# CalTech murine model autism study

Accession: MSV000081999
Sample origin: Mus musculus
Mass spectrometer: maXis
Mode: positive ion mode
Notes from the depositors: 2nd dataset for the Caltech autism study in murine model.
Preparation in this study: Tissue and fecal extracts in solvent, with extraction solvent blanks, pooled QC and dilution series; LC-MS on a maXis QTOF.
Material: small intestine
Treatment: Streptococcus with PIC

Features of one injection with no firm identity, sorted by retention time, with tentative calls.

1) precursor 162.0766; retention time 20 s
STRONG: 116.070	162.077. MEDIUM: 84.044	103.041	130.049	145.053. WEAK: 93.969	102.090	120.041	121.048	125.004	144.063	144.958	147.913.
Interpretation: Likely Glutamic acid gamma methyl ester, COC(=O)CCC(N)C(=O)O (C6H11NO4, [M+H]+). This scan alone may not settle the call. Confidence 0.80.
Candidates for C6H11NO4 [M+H]+, with the chance of each: Glutamic acid gamma methyl ester, COC(=O)CCC(N)C(=O)O (0.80); other (0.20)
Peak formulas, by exact mass: 84.044 C4H6NO+ (loss of C2H6O3); 116.070 C5H10NO2+ (loss of CH2O2); 162.077 C6H12NO4+ precursor

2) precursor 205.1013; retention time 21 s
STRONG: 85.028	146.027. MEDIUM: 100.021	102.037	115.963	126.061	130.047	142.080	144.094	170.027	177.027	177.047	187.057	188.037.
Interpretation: Neutral losses: C3H9N to 146.027. Small ions: 85.028 C4H5O2+.

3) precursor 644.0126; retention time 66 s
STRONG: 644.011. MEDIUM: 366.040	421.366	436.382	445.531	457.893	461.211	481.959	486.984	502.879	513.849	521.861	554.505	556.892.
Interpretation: Likely inorganic or metal-containing ion. Confidence 0.65.

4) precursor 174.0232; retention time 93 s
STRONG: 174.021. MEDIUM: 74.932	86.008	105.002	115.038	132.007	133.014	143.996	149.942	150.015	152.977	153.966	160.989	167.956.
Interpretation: Best ion formula, uncertain: C6H8NO3S+. This spectrum alone may not be enough to confirm it.

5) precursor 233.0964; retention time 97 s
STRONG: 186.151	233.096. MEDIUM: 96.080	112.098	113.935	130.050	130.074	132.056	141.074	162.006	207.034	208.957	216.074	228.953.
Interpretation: Best ion formula, uncertain: C9H17N2O3S+. This scan alone may not settle the call.

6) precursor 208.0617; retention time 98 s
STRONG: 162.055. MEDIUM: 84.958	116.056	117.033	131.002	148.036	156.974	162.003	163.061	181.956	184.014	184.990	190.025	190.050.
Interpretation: Best ion formula, uncertain: C10H10NO4+. Confidence 0.52.
Candidates for C10H9NO4 [M+H]+, with the chance of each: 2-(6-hydroxy-2-oxo-1,3-dihydroindol-3-yl)acetic acid, O=C(O)CC1C(=O)Nc2cc(O)ccc21 (0.08); 2-(5-hydroxy-2-oxo-1,3-dihydroindol-3-yl)acetic acid, O=C(O)CC1C(=O)Nc2ccc(O)cc21 (in silico) (0.05); other (0.87)
Peak formulas, by exact mass: 117.033 C8H5O+ (loss of C2H5NO3); 162.055 C9H8NO2+ (loss of CH2O2); 190.050 C10H8NO3+ (loss of H2O)

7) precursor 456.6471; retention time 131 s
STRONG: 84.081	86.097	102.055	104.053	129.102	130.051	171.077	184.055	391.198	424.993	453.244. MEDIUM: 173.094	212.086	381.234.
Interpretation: Small ions: 171.077 C7H11N2O3+, 130.051 C5H8NO3+, 102.055 C4H8NO2+, 86.097 C5H12N+, 84.081 C5H10N+.

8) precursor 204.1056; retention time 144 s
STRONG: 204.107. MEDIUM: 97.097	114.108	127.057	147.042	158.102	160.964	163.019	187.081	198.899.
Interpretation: Composition C9H18NO2S+; not identified further. This scan alone may not settle the call.

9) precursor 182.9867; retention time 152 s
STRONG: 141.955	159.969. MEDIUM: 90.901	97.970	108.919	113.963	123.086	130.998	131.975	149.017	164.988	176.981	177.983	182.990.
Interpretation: Likely inorganic or metal-containing ion. Confidence 0.80.

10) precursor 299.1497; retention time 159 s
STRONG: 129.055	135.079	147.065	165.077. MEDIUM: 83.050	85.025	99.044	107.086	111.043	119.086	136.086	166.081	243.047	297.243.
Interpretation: Small ions: 129.055 C6H9O3+, 119.086 C9H11+, 107.086 C8H11+, 99.044 C5H7O2+.

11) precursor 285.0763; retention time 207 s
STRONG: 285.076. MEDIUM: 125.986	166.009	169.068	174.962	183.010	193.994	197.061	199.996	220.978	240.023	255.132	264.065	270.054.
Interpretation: Composition C16H13O5+; not identified further.

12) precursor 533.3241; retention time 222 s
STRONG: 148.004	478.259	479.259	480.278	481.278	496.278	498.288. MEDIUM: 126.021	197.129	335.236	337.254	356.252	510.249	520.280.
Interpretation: Best ion formula, uncertain: C26H49N2O7S+. This scan alone may not settle the call.

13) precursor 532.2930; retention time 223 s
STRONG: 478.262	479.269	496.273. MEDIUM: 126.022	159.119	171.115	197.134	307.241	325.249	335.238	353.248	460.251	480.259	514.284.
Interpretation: [M+H]+ of C26H45NO8S; a weak lead is CC(CC(O)C(=O)NCCS(=O)(=O)O)C1CCC2C3C(O)CC4CC(O)CCC4(C)C3CC(O)C12C or something close to it. Confidence 0.51.
Candidates for C26H45NO8S [M+H]+, with the chance of each: CC(CC(O)C(=O)NCCS(=O)(=O)O)C1CCC2C3C(O)CC4CC(O)CCC4(C)C3CC(O)C12C (0.16); CC(CC(O)C(=O)NCCS(=O)(=O)O)C1CC(O)C2C3C(O)CC4CC(O)CCC4(C)C3CCC12C (0.03); other (0.81)
Peak formulas, by exact mass: 126.022 C2H8NO3S+; 335.238 C24H31O+ (loss of C2H15NO7S); 353.248 C24H33O2+ (loss of C2H13NO6S); 460.251 C26H38NO4S+ (loss of H8O4); 478.262 C26H40NO5S+ (loss of 3 H2O); 479.269 C23H43O8S+ (loss of C3H3N); 496.273 C26H42NO6S+ (loss of 2 H2O); 514.284 C26H44NO7S+ (loss of H2O)

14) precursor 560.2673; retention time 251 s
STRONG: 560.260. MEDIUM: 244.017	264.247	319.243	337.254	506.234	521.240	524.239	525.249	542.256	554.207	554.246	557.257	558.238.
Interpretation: Neutral losses: H2O to 542.256, 3 H2O to 506.234.

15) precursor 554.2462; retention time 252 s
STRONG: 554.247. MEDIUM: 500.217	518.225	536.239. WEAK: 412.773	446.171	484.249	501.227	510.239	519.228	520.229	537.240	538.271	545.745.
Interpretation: Ranked ion formulas (unconfirmed): C30H34F2N3O5+, score 0.17. Neutral losses: 2 H2O to 518.225.

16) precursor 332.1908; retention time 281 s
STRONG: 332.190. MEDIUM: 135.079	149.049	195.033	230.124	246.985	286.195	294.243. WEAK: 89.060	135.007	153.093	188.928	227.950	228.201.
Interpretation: Small ions: 89.060 C4H9O2+.

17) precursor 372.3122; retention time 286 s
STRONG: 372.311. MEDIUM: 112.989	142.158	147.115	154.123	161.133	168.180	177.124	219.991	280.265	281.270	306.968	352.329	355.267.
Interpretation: Best ion formula, uncertain: C21H42NO4+. This scan alone may not settle the call.

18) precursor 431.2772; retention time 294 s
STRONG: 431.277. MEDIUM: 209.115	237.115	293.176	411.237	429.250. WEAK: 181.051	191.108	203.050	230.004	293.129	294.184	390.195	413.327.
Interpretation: Composition C24H40NaO5+; not identified further. This scan alone may not settle the call.

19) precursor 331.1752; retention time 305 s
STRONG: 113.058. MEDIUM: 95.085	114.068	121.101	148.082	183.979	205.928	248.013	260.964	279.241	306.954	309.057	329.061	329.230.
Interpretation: Small ions: 121.101 C9H13+, 95.085 C7H11+.

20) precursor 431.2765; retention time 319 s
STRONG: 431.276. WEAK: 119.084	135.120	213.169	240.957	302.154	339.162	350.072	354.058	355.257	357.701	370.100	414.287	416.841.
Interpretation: Best ion formula, uncertain: C24H40NaO5+. This scan alone may not settle the call.

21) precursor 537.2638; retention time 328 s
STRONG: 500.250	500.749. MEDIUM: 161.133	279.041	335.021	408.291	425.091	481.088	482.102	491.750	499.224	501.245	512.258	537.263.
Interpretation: Neutral losses: 2 H2O to 501.245. Small ions: 161.133 C12H17+.

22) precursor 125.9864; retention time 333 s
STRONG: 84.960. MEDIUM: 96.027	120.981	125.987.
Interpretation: Likely inorganic or metal-containing ion. This scan alone may not settle the call. Confidence 0.78.

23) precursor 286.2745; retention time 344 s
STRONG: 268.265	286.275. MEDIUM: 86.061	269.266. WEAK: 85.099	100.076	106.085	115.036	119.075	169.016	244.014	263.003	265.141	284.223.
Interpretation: C17H36NO2+; most likely C17H35NO2 as [M+H]+. No structure assigned. Confidence 0.87.
Peak formulas, by exact mass: 86.061 C4H8NO+; 100.076 C5H10NO+ (loss of C12H26O); 268.265 C17H34NO+ (loss of H2O); 286.275 C17H36NO2+ precursor

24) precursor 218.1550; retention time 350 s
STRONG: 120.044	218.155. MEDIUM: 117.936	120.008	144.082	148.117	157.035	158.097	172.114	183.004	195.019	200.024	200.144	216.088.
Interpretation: C14H20NO+; most likely C14H19NO as [M+H]+. No structure assigned.

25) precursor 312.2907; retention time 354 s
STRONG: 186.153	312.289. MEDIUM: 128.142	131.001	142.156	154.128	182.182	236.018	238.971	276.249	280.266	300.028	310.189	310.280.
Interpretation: Best ion formula, uncertain: C19H38NO2+. Some main peaks are unassigned, so the spectrum may be mixed.

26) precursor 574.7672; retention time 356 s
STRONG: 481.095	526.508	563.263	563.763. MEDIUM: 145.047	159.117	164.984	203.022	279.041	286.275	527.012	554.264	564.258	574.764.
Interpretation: Small ions: 159.117 C12H15+.

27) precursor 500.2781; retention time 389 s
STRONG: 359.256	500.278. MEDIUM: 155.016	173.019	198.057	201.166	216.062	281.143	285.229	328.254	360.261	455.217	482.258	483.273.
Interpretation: Best ion formula, uncertain: C25H43NO7P+. This scan alone may not settle the call.

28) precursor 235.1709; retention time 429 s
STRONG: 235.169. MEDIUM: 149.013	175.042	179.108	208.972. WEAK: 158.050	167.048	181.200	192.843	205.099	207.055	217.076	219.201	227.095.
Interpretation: Best ion formula, uncertain: C15H23O2+. This scan alone may not settle the call.

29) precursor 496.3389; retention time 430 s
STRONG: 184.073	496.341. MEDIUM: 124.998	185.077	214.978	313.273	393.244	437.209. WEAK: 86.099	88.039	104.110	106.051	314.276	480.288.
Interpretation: Composition C24H51NO7P+; not identified further. This scan alone may not settle the call. Confidence 0.94.
Peak formulas, by exact mass: 184.073 C5H15NO4P+; 313.273 C19H37O3+ (loss of C5H14NO4P); 496.341 C24H51NO7P+ precursor
